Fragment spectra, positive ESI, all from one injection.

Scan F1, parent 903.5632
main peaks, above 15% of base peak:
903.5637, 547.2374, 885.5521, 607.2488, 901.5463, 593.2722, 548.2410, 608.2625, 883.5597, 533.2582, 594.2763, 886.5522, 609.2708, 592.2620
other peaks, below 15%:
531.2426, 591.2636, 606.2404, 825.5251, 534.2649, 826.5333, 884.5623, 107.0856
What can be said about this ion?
Ion C55H75N4O7+, likely [M+H]+ of C55H74N4O7; structure open. Likely class: Tetrapyrroles and derivatives. Confidence 0.76. Observed at 9.5 min.
Peak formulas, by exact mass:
- 903.5637 precursor
- 885.5521 C55H73N4O6+
- 826.5333 C50H72N3O7+
- 825.5251 C50H71N3O7+•
- 609.2708 C35H37N4O6+
- 608.2625 C37H38NO7+
- 593.2722 C35H37N4O5+
- 591.2636 C37H37NO6+•
- 547.2374 C35H33NO5+•
- 534.2649 C35H36NO4+
- 533.2582 C35H35NO4+•
- 531.2426 C35H33NO4+•
- 107.0856 C8H11+

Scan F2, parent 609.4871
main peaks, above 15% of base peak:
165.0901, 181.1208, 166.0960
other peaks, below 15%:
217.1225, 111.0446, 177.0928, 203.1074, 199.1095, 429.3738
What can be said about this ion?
Tentative composition C40H65O4+. This scan alone may not settle the call. Confidence 0.81. Observed at 9.6 min.
Peak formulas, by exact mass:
- 429.3738 C29H49O2+
- 217.1225 C14H17O2+
- 203.1074 C13H15O2+
- 165.0901 C10H13O2+
- 111.0446 C6H7O2+

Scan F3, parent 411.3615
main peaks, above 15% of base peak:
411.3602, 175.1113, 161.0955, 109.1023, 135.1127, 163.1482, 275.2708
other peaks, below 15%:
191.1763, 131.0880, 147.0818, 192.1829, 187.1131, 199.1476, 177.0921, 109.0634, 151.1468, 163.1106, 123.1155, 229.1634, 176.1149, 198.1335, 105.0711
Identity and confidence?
Composition C29H47O+; not identified further. Observed at 9.6 min.

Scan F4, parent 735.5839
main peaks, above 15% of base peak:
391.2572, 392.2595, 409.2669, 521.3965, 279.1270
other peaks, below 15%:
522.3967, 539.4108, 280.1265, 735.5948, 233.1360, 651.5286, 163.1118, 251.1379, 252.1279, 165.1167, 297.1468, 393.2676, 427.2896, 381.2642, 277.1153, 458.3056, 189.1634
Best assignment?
Tentative composition C43H79N2O7+. Confidence 0.59. Observed at 9.7 min.
Peak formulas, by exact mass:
- 735.5948 precursor
- 651.5286 C38H71N2O6+
- 521.3965 C30H53N2O5+
- 391.2572 C22H35N2O4+
- 381.2642 C22H37O5+
- 297.1468 C19H21O3+
- 251.1379 C13H19N2O3+
- 189.1634 C14H21+
- 163.1118 C11H15O+

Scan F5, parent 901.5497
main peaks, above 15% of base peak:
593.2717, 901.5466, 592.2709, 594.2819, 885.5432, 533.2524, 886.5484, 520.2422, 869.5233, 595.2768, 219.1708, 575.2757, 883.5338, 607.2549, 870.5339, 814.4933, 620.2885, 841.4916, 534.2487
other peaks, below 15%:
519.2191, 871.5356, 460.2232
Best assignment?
Tentative composition C55H73N4O7+. This scan alone may not settle the call. Confidence 0.81. Observed at 9.7 min.
Peak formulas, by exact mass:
- 901.5466 precursor
- 883.5338 C55H71N4O6+
- 871.5356 C54H71N4O6+
- 869.5233 C54H69N4O6+
- 841.4916 C52H65N4O6+
- 620.2885 C38H40N2O6+•
- 607.2549 C35H35N4O6+
- 594.2819 C37H40NO6+
- 592.2709 C37H38NO6+
- 534.2487 C31H36NO7+
- 520.2422 C29H34N3O6+
- 460.2232 C27H30N3O4+
- 219.1708 C10H23N2O3+

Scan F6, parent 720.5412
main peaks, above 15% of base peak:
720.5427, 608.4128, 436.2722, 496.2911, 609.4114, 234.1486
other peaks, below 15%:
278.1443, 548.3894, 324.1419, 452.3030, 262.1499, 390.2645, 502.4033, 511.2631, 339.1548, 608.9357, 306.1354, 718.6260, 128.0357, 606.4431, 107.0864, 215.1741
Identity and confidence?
Not annotated. Observed at 9.8 min.

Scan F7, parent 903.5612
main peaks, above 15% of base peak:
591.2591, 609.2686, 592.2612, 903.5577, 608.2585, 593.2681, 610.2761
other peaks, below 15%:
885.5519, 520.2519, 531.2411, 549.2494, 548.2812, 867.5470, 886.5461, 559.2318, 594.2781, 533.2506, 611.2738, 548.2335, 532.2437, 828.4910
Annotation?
Ion C55H75N4O7+, likely [M+H]+ of C55H74N4O7; structure open. Likely class: Tetrapyrroles and derivatives. Confidence 0.87. Observed at 9.9 min.
Peak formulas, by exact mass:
- 903.5577 precursor
- 885.5519 C55H73N4O6+
- 828.4910 C52H66N3O6+
- 610.2761 C35H38N4O6+•
- 609.2686 C35H37N4O6+
- 591.2591 C35H35N4O5+
- 559.2318 C34H31N4O4+
- 549.2494 C33H33N4O4+
- 548.2812 C36H38NO4+
- 533.2506 C32H37O7+
- 531.2411 C33H31N4O3+

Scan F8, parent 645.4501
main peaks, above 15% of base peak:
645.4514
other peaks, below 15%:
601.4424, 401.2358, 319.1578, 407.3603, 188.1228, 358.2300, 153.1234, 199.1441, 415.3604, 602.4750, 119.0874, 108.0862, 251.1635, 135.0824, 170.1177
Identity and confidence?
Tentative composition C40H62NaO5+. Another ion of the same compound would help confirm this. Observed at 10.1 min.

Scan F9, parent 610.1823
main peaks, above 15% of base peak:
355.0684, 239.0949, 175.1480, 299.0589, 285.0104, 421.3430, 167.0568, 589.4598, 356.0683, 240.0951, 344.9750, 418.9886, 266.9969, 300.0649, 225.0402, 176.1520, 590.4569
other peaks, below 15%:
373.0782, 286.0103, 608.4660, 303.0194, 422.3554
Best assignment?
Reads as siloxane background ion. This scan alone may not settle the call. Confidence 0.93. Observed at 10.1 min.

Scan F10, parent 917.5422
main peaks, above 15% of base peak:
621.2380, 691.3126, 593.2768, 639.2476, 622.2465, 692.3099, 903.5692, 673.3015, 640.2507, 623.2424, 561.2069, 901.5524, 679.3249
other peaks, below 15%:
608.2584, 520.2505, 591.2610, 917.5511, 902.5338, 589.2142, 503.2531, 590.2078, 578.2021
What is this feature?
Ion C55H73N4O8+, likely [M+H]+ of C55H72N4O8; structure open. This scan alone may not settle the call. Confidence 0.73. Observed at 10.2 min.
Peak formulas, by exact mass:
- 917.5511 precursor
- 692.3099 C41H44N2O8+•
- 691.3126 C40H43N4O7+
- 679.3249 C42H47O8+
- 673.3015 C40H41N4O6+
- 640.2507 C35H36N4O8+•
- 639.2476 C35H35N4O8+
- 621.2380 C37H35NO8+•
- 593.2768 C35H37N4O5+
- 591.2610 C35H35N4O5+
- 503.2531 C30H35N2O5+

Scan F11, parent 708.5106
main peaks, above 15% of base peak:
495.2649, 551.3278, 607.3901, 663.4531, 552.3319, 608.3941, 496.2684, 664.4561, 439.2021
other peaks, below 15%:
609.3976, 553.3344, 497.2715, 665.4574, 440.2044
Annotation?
Mass differences fit C2H7N to 663.4531. Formula candidates: C37H76NO7P2+ 0.10. Observed at 10.2 min.

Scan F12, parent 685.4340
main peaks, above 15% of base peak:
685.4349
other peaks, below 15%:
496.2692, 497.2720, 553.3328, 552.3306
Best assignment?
Tentative composition C42H63NaO4P+. Another ion of the same compound would help confirm this. Observed at 10.3 min.

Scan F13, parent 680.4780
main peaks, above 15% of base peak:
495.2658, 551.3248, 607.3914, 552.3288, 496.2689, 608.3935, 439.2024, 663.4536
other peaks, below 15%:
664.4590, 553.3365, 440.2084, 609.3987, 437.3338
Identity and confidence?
Likely Tris(2,4-di-tert-butylphenyl)phosphate, CC(C)(C)c1ccc(OP(=O)(Oc2ccc(C(C)(C)C)cc2C(C)(C)C)Oc2ccc(C(C)(C)C)cc2C(C)(C)C)c(C(C)(C)C)c1 (C42H63O4P, [M+NH4]+). Likely class: Organic phosphoric acids and derivatives. Confidence 0.80. Observed at 10.3 min.
Candidates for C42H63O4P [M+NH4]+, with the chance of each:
- Tris(2,4-di-tert-butylphenyl)phosphate, CC(C)(C)c1ccc(OP(=O)(Oc2ccc(C(C)(C)C)cc2C(C)(C)C)Oc2ccc(C(C)(C)C)cc2C(C)(C)C)c(C(C)(C)C)c1, p=0.80
- not listed, p=0.20
Peak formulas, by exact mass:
- 664.4590 C42H65O4P+•
- 663.4536 C42H64O4P+
- 607.3914 C38H56O4P+
- 495.2658 C30H40O4P+
- 439.2024 C26H32O4P+

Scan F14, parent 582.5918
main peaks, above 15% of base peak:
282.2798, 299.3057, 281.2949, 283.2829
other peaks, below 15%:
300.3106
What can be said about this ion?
[M+NH4]+ of C36H72N2O2; probably N-[2-(hexadecanoylamino)ethyl]octadecanamide, CCCCCCCCCCCCCCCCCC(=O)NCCNC(=O)CCCCCCCCCCCCCCC or a near isomer. Confidence 0.71. Observed at 10.4 min.
Candidates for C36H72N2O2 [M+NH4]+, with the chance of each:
- N-[2-(hexadecanoylamino)ethyl]octadecanamide, CCCCCCCCCCCCCCCCCC(=O)NCCNC(=O)CCCCCCCCCCCCCCC, p=0.71
- not listed, p=0.29
Peak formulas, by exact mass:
- 299.3057 C18H39N2O+
- 282.2798 C18H36NO+
- 281.2949 C18H37N2+

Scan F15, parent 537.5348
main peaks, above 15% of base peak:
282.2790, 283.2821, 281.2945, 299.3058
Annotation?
Tentatively N-[2-(hexadecanoylamino)ethyl]hexadecanamide, CCCCCCCCCCCCCCCC(=O)NCCNC(=O)CCCCCCCCCCCCCCC or a related isomer (C34H68N2O2, [M+H]+). Likely class: Fatty Acyls. Confidence 0.68. Observed at 10.4 min.
Candidates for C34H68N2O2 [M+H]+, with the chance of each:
- N-[2-(hexadecanoylamino)ethyl]hexadecanamide, CCCCCCCCCCCCCCCC(=O)NCCNC(=O)CCCCCCCCCCCCCCC, p=0.68
- not listed, p=0.32
Peak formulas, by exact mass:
- 299.3058 C18H39N2O+
- 282.2790 C18H36NO+
- 281.2945 C18H37N2+

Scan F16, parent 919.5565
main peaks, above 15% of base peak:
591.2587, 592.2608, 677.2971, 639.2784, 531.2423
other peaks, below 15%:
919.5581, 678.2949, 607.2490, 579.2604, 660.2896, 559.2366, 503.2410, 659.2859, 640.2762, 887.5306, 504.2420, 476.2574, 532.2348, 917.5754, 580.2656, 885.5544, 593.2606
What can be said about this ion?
Tentative composition C55H75N4O8+. Another ion of the same compound would help confirm this. Confidence 0.62. Observed at 10.7 min.
Peak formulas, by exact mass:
- 919.5581 precursor
- 887.5306 C54H71N4O7+
- 678.2949 C40H42N2O8+•
- 677.2971 C39H41N4O7+
- 639.2784 C36H39N4O7+
- 591.2587 C35H35N4O5+
- 579.2604 C34H35N4O5+
- 531.2423 C26H35N4O8+
- 504.2420 C36H30N3+
- 476.2574 C33H34NO2+

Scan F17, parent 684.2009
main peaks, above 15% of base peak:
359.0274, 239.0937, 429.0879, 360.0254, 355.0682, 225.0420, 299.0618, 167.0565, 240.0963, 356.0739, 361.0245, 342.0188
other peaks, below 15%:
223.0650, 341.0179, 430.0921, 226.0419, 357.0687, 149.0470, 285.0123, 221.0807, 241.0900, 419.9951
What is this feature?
Reads as siloxane background ion. Confidence 0.95. Observed at 10.7 min.

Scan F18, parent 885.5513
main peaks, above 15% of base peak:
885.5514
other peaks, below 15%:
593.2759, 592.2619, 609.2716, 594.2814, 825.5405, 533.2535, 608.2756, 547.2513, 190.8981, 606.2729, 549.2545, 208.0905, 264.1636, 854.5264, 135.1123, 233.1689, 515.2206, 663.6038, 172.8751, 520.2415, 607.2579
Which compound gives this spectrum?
Tentative composition C55H73N4O6+. Likely class: Tetrapyrroles and derivatives. Confidence 0.79. Observed at 10.8 min.
Candidates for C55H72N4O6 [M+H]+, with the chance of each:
- CC=C1c2cc3[nH]c4c(c3C)C(=O)C(C(=O)OC)=c4c3nc(cc4[nH]c(cc(n2)C1C)c(=C(C)O)c4C)C(C)C3CCC(=O)OCC=C(C)CCCC(C)CCCC(C)CCC=C(C)C, p=0.17
- CCC1c2cc3[nH]c4c(c3C)C(=O)C(C(=O)OC)=c4c3nc(cc4[nH]c(cc(n2)C1C)c(=C(C)O)c4C)C(C)C3CCC(=O)OCC=C(C)CCCC(C)CCC=C(C)CCC=C(C)C, p=0.13
- CC=C1c2cc3[nH]c4c(c5nc(cc6[nH]c(cc(n2)C1C)c(C(C)=O)c6C)C(C)C5CCC(=O)OCC=C(C)CCCC(C)CCCC(C)CCC=C(C)C)C(C(=O)OC)=C(O)c4c3C, p=0.12
- Pheophytin-b, C=Cc1c(C)c2cc3nc(c4c5[nH]c(cc6nc(cc1[nH]2)C(C=O)=C6CC)c(C)c5C(=O)C4C(=O)OC)C(CCC(=O)OCC=C(C)CCCC(C)CCCC(C)CCCC(C)C)C3C, p=0.06
- not listed, p=0.52
Peak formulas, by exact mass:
- 885.5514 precursor
- 825.5405 C54H71N3O4+•
- 609.2716 C35H37N4O6+
- 608.2756 C36H38N3O6+
- 606.2729 C37H38N2O6+•
- 593.2759 C35H37N4O5+
- 533.2535 C33H33N4O3+
- 520.2415 C29H34N3O6+
- 515.2206 C35H31O4+
- 135.1123 C5H15N2O2+

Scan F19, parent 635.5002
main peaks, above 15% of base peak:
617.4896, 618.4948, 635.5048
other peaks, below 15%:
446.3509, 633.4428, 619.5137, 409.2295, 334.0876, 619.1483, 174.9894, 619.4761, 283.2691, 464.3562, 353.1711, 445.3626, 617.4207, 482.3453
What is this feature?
Tentative composition C40H68NaO4+. Confidence 0.64. Observed at 10.8 min.
Peak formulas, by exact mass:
- 635.5048 precursor
- 618.4948 C40H67NaO3+•
- 617.4896 C40H66NaO3+
- 445.3626 C27H50NaO3+
- 353.1711 C20H26NaO4+

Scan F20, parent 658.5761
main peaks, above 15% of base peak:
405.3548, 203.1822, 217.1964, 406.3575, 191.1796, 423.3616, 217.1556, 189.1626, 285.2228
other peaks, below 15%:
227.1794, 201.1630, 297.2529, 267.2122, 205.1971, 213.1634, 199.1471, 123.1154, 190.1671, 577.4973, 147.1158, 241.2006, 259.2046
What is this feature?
Tentative composition C42H76NO4+. This scan alone may not settle the call. Some main peaks are unassigned, so the spectrum may be mixed. Observed at 10.8 min.

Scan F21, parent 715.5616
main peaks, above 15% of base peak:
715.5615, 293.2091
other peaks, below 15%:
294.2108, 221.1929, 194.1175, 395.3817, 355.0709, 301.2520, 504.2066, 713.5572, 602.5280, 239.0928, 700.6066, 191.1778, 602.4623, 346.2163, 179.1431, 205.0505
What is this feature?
Tentative composition C46H76NaO4+. This scan alone may not settle the call. Confidence 0.72. Observed at 10.9 min.
Peak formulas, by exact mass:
- 301.2520 C21H33O+
- 293.2091 C16H30NaO3+
- 179.1431 C12H19O+

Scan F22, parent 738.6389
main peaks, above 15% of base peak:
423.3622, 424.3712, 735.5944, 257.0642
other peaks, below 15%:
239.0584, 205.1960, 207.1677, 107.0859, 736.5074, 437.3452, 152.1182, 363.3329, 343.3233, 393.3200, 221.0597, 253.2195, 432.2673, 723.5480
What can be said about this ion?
Tentative composition C48H84NO4+. Another ion of the same compound would help confirm this. Confidence 0.59. Observed at 10.9 min.
Peak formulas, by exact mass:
- 424.3712 C30H48O+•
- 423.3622 C30H47O+
- 221.0597 C15H9O2+
- 107.0859 C8H11+

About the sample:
Species: Atta texana
Instrument: maXis
Method: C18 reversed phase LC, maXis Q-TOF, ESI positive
Setting: fungus garden layer C
Extract: dichloromethane-methanol (2:1)
Material: fungus garden
Data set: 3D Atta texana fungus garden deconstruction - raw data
Tags: Atta texana, Fungus-growing Atta texana
Repository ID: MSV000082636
